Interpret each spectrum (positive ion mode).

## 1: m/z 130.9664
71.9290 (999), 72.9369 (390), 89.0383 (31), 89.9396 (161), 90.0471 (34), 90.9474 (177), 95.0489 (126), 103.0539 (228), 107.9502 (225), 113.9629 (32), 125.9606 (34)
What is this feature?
Likely inorganic or metal-containing ion. Retention time: 7.7 min.

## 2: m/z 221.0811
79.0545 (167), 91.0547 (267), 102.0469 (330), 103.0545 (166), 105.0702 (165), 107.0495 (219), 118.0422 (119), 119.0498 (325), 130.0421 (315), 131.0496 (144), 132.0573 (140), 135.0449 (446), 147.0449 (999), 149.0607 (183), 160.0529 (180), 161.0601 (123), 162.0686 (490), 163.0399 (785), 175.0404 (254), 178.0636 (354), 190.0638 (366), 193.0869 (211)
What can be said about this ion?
The ion is C12H13O4+. Possibly formed in the source. Retention time: 7.8 min.

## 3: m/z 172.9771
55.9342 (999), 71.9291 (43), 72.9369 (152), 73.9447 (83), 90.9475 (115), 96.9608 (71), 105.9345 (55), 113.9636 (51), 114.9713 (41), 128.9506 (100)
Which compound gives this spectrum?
Likely inorganic or metal-containing ion. Retention time: 7.6 min.

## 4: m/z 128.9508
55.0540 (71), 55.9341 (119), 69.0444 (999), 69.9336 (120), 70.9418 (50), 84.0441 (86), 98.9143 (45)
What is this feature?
Ion formula probably C2H3Cl2O2+. The call may need more than this one scan. Much of the strong signal is not assigned to this ion. Retention time: 7.7 min.

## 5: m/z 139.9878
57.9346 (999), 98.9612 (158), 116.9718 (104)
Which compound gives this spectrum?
Likely inorganic or metal-containing ion. Retention time: 7.6 min.

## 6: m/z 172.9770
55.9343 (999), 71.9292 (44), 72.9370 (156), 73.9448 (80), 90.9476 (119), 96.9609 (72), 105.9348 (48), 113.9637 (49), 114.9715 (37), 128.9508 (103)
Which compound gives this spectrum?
Likely inorganic or metal-containing ion. Retention time: 7.6 min.

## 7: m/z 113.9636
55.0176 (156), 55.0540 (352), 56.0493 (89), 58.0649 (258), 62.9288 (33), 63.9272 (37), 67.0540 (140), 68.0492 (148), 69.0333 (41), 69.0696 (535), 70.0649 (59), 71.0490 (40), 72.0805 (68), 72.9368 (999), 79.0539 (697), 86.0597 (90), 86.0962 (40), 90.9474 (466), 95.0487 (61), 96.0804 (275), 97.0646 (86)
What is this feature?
Reads as iron adduct ion (FeC2H4NO+). A better scan would help confirm this. Retention time: 7.7 min.

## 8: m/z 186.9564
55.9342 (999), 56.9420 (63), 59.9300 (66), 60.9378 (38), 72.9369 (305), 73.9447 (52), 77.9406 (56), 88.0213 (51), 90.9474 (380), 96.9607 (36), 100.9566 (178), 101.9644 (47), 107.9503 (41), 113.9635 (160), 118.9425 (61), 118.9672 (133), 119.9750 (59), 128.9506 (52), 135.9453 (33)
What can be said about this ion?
Likely inorganic or metal-containing ion. Retention time: 7.8 min.

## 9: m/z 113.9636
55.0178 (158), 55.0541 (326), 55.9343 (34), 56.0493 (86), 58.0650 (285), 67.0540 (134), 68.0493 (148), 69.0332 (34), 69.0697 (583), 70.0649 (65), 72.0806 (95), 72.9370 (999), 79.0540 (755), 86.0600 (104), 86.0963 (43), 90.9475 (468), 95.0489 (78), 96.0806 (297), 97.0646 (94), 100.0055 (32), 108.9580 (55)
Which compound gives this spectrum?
Reads as iron adduct ion (FeC2H4NO+). A better scan would help confirm this. Retention time: 7.6 min.

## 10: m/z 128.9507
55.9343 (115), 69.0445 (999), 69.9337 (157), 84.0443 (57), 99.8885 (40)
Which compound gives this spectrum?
Ion formula probably C2H3Cl2O2+. The call may need more than this one scan. Much of the strong signal is not assigned to this ion. Retention time: 7.8 min.

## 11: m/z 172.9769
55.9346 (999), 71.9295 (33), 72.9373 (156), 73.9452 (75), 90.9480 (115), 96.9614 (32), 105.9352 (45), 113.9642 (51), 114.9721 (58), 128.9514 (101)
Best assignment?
Likely inorganic or metal-containing ion. Retention time: 7.7 min.

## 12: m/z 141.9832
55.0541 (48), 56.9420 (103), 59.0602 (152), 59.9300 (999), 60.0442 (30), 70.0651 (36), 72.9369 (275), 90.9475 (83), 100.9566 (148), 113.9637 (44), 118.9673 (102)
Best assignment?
Likely inorganic or metal-containing ion. Retention time: 7.6 min.

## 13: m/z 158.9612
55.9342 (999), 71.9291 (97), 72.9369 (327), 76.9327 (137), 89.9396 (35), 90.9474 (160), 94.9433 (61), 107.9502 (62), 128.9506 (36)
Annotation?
Likely inorganic or metal-containing ion. Retention time: 7.6 min.

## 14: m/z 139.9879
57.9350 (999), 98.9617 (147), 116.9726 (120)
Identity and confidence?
Likely inorganic or metal-containing ion. Retention time: 7.5 min.

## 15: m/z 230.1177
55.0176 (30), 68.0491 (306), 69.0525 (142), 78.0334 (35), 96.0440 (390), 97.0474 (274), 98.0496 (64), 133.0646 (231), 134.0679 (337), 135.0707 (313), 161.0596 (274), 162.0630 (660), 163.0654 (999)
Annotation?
The ion is C14H16NO2+. A better scan would help confirm this. Much of the strong signal is not assigned to this ion. Retention time: 7.6 min.

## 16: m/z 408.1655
73.0286 (35), 147.0450 (36), 152.0710 (53, C8H10NO2+), 161.0594 (367, C10H9O2+), 190.0620 (203, C11H10O3+•), 191.0338 (47, C10H7O4+), 191.0681 (38), 193.0856 (195, C11H13O3+), 206.0569 (78), 221.0810 (999, C12H13O4+), 222.0843 (96)
Which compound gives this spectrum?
Ion formula probably C20H26NO8+. Retention time: 7.7 min.

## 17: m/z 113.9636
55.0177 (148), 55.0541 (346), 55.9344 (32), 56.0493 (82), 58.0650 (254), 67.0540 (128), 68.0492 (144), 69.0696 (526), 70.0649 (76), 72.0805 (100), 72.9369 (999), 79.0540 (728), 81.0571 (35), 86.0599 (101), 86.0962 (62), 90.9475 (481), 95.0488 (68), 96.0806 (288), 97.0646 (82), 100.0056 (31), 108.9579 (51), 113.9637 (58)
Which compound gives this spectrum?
Reads as iron adduct ion (FeC2H4NO+). A better scan would help confirm this. Retention time: 7.6 min.

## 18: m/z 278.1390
70.0648 (105, C4H8N+), 103.0539 (176, C8H7+), 131.0489 (999, C9H7O+), 192.0731 (33), 193.0759 (48)
What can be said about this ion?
C15H20NO4+; most likely C15H19NO4 as [M+H]+. No structure assigned. Retention time: 7.7 min.
Candidates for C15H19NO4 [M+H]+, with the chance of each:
- COc1cc(C=CCN2CCCC2C(=O)O)ccc1O: 15%
- none of these: 85%

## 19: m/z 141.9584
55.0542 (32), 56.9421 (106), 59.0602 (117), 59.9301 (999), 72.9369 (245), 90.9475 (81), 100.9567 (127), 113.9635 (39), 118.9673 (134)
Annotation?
Likely inorganic or metal-containing ion. Retention time: 7.7 min.

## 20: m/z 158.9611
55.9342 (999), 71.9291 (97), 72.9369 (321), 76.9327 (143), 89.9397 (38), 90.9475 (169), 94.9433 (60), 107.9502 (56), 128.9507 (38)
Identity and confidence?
Likely inorganic or metal-containing ion. Retention time: 7.7 min.

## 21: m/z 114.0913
55.0177 (154, C3H3O+ (loss of C3H9N)), 55.0541 (372, C4H7+ (loss of C2H5NO)), 56.0493 (80, C3H6N+ (loss of C3H6O)), 58.0649 (242, C3H8N+ (loss of C3H4O)), 63.9273 (31), 67.0540 (133, C5H7+ (loss of CH5NO)), 68.0491 (153, C4H6N+ (loss of C2H6O)), 69.0333 (36), 69.0696 (543, C5H9+ (loss of CH3NO)), 70.0649 (72, C4H8N+ (loss of C2H4O)), 72.0805 (95, C4H10N+ (loss of C2H2O)), 72.9369 (999), 79.0540 (723, C6H7+ (loss of H2O + NH3)), 85.0756 (38), 86.0597 (90, C4H8NO+ (loss of C2H4)), 86.0961 (51, C5H12N+ (loss of CO)), 90.9474 (420), 91.0000 (41), 95.0489 (65), 96.0805 (257, C6H10N+ (loss of H2O)), 97.0646 (87, C6H9O+ (loss of NH3)), 114.0912 (805, C6H12NO+ precursor)
Which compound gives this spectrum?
C6H12NO+; most likely C6H11NO as [M+H]+. No structure assigned. Retention time: 7.6 min.
Candidates, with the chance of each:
- Caprolactam, OC1=NCCCCC1 as [M+H]+: 12%
- Aminocaproic acid, NCCCCCC(=O)O as [M+H-H2O]+: 4%
- Leucine, CC(C)CC(N)C(=O)O as [M+H-H2O]+: 4%
- 3-iminohexan-2-one, CCCC(=N)C(C)=O as [M+H]+: 3%
- none of these: 77%

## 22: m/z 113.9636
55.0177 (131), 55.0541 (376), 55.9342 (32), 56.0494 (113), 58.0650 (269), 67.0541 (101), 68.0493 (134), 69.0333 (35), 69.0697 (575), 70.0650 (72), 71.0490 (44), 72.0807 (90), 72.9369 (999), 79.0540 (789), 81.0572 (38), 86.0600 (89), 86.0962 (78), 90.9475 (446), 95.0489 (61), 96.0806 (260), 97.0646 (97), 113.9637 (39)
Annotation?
Reads as iron adduct ion (FeC2H4NO+). A better scan would help confirm this. Retention time: 7.5 min.

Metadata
Sample origin: Piper
MS platform: Orbitrap ID-X
Preparation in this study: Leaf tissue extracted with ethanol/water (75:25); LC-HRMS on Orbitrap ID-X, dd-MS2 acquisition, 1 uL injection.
This injection: method: LC-HRMS Orbitrap ID-X, dd-MS2, 1 uL injection; extract: ethanol/water 75:25; material: leaf
Dataset: Piper Plants LC-HRMS Screening
